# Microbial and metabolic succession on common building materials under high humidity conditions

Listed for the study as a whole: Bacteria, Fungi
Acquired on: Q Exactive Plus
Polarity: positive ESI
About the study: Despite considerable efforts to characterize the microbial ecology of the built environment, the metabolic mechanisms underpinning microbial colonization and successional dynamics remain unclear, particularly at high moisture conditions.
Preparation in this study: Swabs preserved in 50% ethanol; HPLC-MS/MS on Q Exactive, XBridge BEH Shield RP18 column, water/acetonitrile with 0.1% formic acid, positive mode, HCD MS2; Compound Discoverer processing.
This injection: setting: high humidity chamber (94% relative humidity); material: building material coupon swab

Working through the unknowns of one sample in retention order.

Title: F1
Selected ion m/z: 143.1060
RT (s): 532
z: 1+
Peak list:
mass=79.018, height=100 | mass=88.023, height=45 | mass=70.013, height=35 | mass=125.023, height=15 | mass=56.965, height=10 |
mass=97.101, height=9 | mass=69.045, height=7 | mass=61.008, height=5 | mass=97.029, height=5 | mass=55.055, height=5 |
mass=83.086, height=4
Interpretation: Ion C8H15O2+, likely [M+H]+ of C8H14O2; structure open. Much of the strong signal is not assigned to this ion.

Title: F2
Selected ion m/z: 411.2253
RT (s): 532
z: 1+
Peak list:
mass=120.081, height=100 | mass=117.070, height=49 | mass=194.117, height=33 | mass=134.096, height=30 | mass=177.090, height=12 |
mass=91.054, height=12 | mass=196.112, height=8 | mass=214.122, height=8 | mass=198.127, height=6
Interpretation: Best ion formula, uncertain: C24H31N2O4+. Another ion of the same compound would help confirm this. Estimated probability 0.51.
Peaks:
- 214.122: C14H16NO+ loss of C10H15NO3
- 198.127: C14H16N+
- 196.112: C14H14N+
- 194.117: C11H16NO2+
- 177.090: C11H13O2+
- 134.096: C9H12N+
- 120.081: C8H10N+
- 117.070: C9H9+
- 91.054: C7H7+

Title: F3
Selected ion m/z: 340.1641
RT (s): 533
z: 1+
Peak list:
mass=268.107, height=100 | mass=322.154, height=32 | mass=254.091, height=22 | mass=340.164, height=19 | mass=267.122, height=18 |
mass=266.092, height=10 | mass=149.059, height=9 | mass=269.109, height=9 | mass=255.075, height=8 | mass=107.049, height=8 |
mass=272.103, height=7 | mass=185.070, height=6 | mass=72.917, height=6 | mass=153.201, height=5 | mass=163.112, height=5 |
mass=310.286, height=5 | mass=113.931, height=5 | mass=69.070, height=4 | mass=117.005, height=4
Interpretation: Best ion formula, uncertain: C19H22N3O3+. Estimated probability 0.83.
Peaks:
- 340.164: C19H22N3O3+ (precursor)
- 322.154: C19H20N3O2+ loss of H2O
- 272.103: C14H14N3O3+ loss of C5H8
- 268.107: C15H14N3O2+ loss of C4H8O
- 266.092: C15H12N3O2+ loss of C4H10O
- 185.070: C11H9N2O+ loss of C8H13NO2
- 163.112: C11H15O+ loss of C8H7N3O2
- 149.059: C9H9O2+ loss of C10H13N3O
- 107.049: C7H7O+
- 69.070: C5H9+

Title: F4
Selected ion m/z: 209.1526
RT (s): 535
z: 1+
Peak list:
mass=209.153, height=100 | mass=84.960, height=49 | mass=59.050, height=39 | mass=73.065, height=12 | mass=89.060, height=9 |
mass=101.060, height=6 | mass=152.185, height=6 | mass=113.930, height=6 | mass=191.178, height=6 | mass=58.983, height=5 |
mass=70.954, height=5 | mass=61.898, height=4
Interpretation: Composition C13H21O2+; not identified further.

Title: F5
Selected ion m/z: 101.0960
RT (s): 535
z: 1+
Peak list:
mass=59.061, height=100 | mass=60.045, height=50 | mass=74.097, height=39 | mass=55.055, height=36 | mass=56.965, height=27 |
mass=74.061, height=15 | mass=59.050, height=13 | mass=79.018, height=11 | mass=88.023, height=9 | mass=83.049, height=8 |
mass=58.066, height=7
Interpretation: Ion C6H13O+, likely [M+H]+ of C6H12O; structure open. Much of the strong signal is not assigned to this ion.

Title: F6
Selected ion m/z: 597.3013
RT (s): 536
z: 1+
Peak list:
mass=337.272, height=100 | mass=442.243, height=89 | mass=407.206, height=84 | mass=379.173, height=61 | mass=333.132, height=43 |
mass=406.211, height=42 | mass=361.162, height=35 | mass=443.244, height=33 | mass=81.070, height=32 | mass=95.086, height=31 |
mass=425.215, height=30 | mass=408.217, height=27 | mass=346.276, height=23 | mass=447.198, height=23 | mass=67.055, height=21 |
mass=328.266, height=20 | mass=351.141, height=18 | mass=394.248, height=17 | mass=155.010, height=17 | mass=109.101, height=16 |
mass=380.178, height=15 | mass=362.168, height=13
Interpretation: Best ion formula, uncertain: C27H50O12P+.

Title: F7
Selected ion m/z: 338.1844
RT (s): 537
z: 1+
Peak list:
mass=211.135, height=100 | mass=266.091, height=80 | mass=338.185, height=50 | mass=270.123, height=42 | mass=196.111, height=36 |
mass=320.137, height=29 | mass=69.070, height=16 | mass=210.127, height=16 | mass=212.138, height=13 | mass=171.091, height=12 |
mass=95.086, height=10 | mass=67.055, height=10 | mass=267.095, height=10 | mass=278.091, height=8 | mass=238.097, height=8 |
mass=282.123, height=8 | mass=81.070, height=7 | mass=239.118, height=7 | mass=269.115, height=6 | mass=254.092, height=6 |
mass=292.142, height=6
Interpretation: Ion C20H24N3O2+, likely [M+H]+ of C20H23N3O2; structure open. This scan alone may not settle the call. Estimated probability 0.74.
Peaks:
- 338.185: C20H24N3O2+ (precursor)
- 282.123: C16H16N3O2+ loss of C4H8
- 270.123: C15H16N3O2+ loss of C5H8
- 266.091: C15H12N3O2+ loss of C5H12
- 254.092: C14H12N3O2+ loss of C6H12
- 239.118: C15H15N2O+ loss of C5H9NO
- 238.097: C14H12N3O+ loss of C6H12O
- 211.135: C15H17N+•
- 210.127: C15H16N+ loss of C5H8N2O2
- 196.111: C14H14N+ loss of C6H10N2O2
- 171.091: C11H11N2+ loss of C9H13NO2
- 95.086: C7H11+
- 81.070: C6H9+
- 69.070: C5H9+
- 67.055: C5H7+

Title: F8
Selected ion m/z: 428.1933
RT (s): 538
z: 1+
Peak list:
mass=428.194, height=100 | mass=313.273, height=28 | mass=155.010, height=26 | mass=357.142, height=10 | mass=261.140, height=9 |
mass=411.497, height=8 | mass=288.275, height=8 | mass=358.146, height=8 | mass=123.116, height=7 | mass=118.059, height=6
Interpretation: Composition C24H27N3NaO3+; not identified further. Another ion of the same compound would help confirm this.
